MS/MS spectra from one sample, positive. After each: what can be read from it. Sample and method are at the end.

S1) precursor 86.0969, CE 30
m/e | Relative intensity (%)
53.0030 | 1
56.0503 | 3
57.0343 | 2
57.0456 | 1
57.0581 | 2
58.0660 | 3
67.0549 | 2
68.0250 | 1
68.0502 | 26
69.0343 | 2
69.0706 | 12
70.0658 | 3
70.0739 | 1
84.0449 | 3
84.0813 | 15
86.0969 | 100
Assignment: Ion C5H12N+, likely [M+H]+ of C5H11N; structure open. Retention time: 866 s.

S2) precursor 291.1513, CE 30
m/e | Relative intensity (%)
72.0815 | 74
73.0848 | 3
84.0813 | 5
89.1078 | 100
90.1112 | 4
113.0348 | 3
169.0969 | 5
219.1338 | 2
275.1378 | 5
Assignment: Small ions: 89.1078 C4H13N2+, 84.0813 C5H10N+, 72.0815 C4H10N+. Ranked ion formulas (unconfirmed): C16H23N2OS+ 0.09. Retention time: 866 s.

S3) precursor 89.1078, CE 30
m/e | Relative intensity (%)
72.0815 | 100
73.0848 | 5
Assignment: Ion C4H13N2+, likely [M+H]+ of C4H12N2; structure open. Class: Organonitrogen compounds. Confidence 0.81. Retention time: 867 s.
Chance of each structure for C4H12N2 [M+H]+: Putrescine, NCCCCN, p=0.16; 1,1-Dimethylethylenediamine, CN(C)CCN, p=0.05; N-Ethylethylenediamine, CCNCCN, p=0.03; none of these, p=0.76
Fragment ions: 72.0815: C4H10N+ (loss of NH3)

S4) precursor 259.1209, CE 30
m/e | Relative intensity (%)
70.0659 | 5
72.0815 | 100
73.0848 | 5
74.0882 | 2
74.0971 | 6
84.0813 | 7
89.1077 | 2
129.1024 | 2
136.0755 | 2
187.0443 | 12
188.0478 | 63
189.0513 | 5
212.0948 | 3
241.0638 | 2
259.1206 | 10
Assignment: Small ions: 84.0813 C5H10N+, 74.0971 C4H12N+, 72.0815 C4H10N+. Ranked ion formulas (unconfirmed): C12H20ClN2O2+ 0.09. Retention time: 867 s.

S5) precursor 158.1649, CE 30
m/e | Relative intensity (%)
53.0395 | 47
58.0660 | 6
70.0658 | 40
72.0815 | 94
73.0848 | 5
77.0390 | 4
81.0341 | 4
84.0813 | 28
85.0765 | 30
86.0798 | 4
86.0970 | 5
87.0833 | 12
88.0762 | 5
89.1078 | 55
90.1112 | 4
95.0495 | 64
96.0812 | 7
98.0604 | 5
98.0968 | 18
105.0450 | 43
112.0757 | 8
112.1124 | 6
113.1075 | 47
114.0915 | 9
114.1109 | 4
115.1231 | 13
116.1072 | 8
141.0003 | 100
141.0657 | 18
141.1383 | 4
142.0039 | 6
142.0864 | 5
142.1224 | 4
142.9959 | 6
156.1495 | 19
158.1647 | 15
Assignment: The ion is C8H20N3+. Confidence 0.92. The spectrum may be mixed. Retention time: 868 s.
Fragment ions: 158.1647: C8H20N3+ (precursor); 141.1383: C8H17N2+ (loss of NH3); 115.1231: C6H15N2+ (loss of C2H5N); 113.1075: C6H13N2+ (loss of C2H7N); 112.1124: C7H14N+ (loss of CH6N2); 98.0968: C6H12N+ (loss of C2H8N2); 89.1078: C4H13N2+ (loss of C4H7N); 86.0970: C5H12N+ (loss of C3H8N2); 85.0765: C4H9N2+ (loss of C4H11N); 84.0813: C5H10N+ (loss of C3H10N2); 72.0815: C4H10N+ (loss of C4H10N2); 70.0658: C4H8N+ (loss of C4H12N2); 58.0660: C3H8N+; 53.0395: C4H5+

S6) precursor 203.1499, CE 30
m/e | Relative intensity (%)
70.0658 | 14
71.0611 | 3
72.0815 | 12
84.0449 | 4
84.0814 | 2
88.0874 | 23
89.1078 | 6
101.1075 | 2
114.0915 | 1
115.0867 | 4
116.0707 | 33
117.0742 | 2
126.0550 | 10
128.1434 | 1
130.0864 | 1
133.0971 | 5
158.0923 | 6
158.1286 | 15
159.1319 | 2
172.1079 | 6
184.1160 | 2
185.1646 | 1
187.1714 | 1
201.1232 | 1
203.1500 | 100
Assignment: Tentatively Symmetric dimethylarginine, CN=C(NC)NCCCC(N)C(=O)O (C8H18N4O2, [M+H]+). Confidence 0.51. Retention time: 868 s.
Chance of each structure for C8H18N4O2 [M+H]+: Symmetric dimethylarginine, CN=C(NC)NCCCC(N)C(=O)O, p=0.51; N,N-dimethylarginine, [H]N=C(NCCCC(N)C(=O)O)N(C)C, p=0.12; none of these, p=0.37
Fragment ions: 172.1079: C7H14N3O2+ (loss of CH5N); 158.1286: C7H16N3O+ (loss of CH3NO); 158.0923: C6H12N3O2+ (loss of C2H7N); 133.0971: C5H13N2O2+ (loss of C3H6N2); 116.0707: C5H10NO2+ (loss of C3H9N3); 115.0867: C5H11N2O+ (loss of C3H8N2O); 101.1075: C5H13N2+; 89.1078: C4H13N2+; 88.0874: C3H10N3+; 84.0814: C5H10N+; 84.0449: C4H6NO+; 72.0815: C4H10N+; 71.0611: C3H7N2+; 70.0658: C4H8N+

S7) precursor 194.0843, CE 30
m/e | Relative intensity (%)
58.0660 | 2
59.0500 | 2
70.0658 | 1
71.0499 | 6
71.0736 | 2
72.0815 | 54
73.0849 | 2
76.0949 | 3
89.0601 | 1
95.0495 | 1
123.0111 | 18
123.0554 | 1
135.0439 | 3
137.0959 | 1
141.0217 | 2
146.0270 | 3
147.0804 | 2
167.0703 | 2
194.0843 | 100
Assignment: Tentative composition C7H16NO3S+. Confidence 0.77. Retention time: 869 s.
Fragment ions: 194.0843: C7H16NO3S+ (precursor); 146.0270: C5H8NO2S+ (loss of C2H8O); 123.0111: C3H7O3S+ (loss of C4H9N); 72.0815: C4H10N+; 71.0499: C4H7O+

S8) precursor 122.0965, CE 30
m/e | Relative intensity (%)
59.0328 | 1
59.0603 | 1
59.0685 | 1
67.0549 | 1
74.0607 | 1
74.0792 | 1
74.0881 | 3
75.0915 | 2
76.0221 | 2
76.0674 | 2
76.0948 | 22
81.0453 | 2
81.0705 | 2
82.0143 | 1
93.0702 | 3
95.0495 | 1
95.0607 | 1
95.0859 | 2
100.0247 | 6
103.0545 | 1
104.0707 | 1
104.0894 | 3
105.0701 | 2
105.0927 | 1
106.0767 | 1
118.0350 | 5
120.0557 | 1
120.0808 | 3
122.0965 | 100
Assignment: Tentative composition C8H12N+. This ion alone may not settle the call. Retention time: 869 s.

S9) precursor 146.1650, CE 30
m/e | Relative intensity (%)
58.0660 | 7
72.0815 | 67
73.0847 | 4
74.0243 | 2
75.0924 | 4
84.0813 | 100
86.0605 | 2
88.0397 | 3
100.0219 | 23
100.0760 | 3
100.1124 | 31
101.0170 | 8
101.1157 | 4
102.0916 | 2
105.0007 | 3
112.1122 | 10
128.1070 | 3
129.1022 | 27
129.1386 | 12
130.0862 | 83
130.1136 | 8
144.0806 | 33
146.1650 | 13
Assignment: The ion is C7H20N3+. Some main peaks are unassigned, so the spectrum may be mixed. Retention time: 869 s.

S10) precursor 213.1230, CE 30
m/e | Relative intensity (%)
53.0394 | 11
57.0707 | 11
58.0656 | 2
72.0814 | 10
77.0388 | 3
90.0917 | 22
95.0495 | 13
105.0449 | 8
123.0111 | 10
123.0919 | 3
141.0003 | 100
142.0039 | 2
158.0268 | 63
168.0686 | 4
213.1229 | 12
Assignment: The ion is C10H17N2O3+. This ion alone may not settle the call. The spectrum may be mixed. Retention time: 869 s.

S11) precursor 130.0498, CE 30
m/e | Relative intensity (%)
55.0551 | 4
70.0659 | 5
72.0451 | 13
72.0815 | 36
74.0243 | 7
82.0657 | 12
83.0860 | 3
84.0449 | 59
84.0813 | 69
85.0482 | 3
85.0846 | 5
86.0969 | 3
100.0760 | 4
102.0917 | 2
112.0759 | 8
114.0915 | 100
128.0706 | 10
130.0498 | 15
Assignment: Ion C5H8NO3+, likely [M+H]+ of C5H7NO3; structure open. Some main peaks are unassigned, so the spectrum may be mixed. The spectrum may be mixed. Retention time: 869 s.

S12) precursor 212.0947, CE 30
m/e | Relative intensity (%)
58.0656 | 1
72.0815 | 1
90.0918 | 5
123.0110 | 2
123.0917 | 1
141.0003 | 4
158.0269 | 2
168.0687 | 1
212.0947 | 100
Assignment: Tentative composition C7H18NO4S+. Confidence 0.78. Retention time: 870 s.
Chance of each structure for C7H17NO4S [M+H]+: C[N+](C)(CCO)CCCS(=O)(=O)[O-], p=0.40; CCN(CCO)CCCS(=O)(=O)O (in silico), p=0.03; none of these, p=0.57
Fragment ions: 212.0947: C7H18NO4S+ (precursor); 168.0687: C5H14NO3S+ (loss of C2H4O); 123.0110: C3H7O3S+ (loss of C4H11NO); 90.0918: C4H12NO+; 72.0815: C4H10N+; 58.0656: C3H8N+

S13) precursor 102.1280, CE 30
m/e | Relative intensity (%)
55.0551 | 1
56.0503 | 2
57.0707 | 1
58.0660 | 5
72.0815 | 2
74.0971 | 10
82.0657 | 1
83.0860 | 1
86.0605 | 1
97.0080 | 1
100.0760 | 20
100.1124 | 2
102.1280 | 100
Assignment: Tentative composition C6H16N+. Retention time: 870 s.

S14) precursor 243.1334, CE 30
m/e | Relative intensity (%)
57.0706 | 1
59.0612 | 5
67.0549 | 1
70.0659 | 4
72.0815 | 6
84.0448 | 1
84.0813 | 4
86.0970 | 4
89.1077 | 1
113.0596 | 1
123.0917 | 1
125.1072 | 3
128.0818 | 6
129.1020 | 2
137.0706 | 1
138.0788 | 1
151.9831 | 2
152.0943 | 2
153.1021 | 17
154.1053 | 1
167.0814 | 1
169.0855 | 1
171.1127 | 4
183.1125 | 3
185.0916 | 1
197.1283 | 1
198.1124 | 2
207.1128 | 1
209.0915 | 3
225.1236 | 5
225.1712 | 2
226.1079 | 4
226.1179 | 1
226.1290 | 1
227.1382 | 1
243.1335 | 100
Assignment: Tentative composition C11H19N2O4+. Confidence 0.79. Retention time: 870 s.
Fragment ions: 243.1335: C11H19N2O4+ (precursor); 226.1079: C11H16NO4+ (loss of NH3); 225.1236: C11H17N2O3+ (loss of H2O); 209.0915: C10H13N2O3+ (loss of CH6O); 198.1124: C10H16NO3+ (loss of CH3NO); 197.1283: C10H17N2O2+ (loss of CH2O2); 185.0916: C8H13N2O3+ (loss of C3H6O); 183.1125: C9H15N2O2+ (loss of C2H4O2); 171.1127: C8H15N2O2+ (loss of C3H4O2); 167.0814: C8H11N2O2+ (loss of C3H8O2); 153.1021: C8H13N2O+ (loss of C3H6O3); 152.0943: C8H12N2O+•; 129.1020: C6H13N2O+; 125.1072: C7H13N2+; 123.0917: C7H11N2+; 113.0596: C6H9O2+; 89.1077: C4H13N2+; 86.0970: C5H12N+; 84.0813: C5H10N+; 72.0815: C4H10N+; 70.0659: C4H8N+; 59.0612: C2H7N2+

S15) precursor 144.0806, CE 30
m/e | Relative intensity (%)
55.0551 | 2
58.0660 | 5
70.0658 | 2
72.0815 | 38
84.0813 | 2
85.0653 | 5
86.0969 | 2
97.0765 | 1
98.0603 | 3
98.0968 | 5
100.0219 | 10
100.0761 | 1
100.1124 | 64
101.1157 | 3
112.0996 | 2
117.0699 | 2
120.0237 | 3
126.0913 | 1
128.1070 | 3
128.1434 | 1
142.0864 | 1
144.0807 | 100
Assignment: Tentative composition C10H10N+. Retention time: 871 s.

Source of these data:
Species: Mus musculus gut microbiota
Acquired on: Thermo Q Exactive Orbitrap
Method: HILIC positive mode
Dose: 4 g/L
Material: culture medium of fecal microbiota
Time: 24 h
Treatment: 13C-inulin
Sample metadata: matrix: Media
Study: Analysis of metabolites in gut microbioal culture media and microbial cells
Repository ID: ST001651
